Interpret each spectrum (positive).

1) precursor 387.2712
++++, 50-100%: 205.1314 [C10H18N2NaO+]
+++, 20-50%: 178.1214
++, 5-20%: 206.1344
Assignment: Best ion formula, uncertain: C20H36N4NaO2+. This scan alone may not settle the call. RT = 3.5 min

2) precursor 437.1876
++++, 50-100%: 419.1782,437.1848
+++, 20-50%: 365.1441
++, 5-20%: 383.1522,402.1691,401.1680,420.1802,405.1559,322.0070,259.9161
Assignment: Neutral losses: H2O to 419.1782. Candidate ion formulas, none certain: C16H29N4O10+ 0.20. RT = 6.3 min

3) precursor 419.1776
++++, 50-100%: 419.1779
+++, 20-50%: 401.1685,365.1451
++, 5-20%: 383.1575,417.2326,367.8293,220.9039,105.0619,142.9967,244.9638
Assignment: Neutral losses: 2 H2O to 383.1575, 3 H2O to 365.1451. By mass alone: 142.9967 C5H3O5+. Candidate ion formulas, none certain: C19H28N2NaO7+ 0.12. RT = 6.3 min

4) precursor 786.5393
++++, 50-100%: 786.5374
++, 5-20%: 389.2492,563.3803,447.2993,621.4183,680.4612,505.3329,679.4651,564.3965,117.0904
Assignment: Best ion formula, uncertain: C39H79NO12P+. What was isolated is the M+2 isotope of that ion. RT = 9.2 min

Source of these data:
MS platform: impact
Sample: run type: blank; method: C18 RP-UHPLC, Bruker Maxis Impact, positive ESI
Data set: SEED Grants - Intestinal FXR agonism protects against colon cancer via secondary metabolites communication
Tags: SEED Grants, Mouse, GNPS, Metabolomics
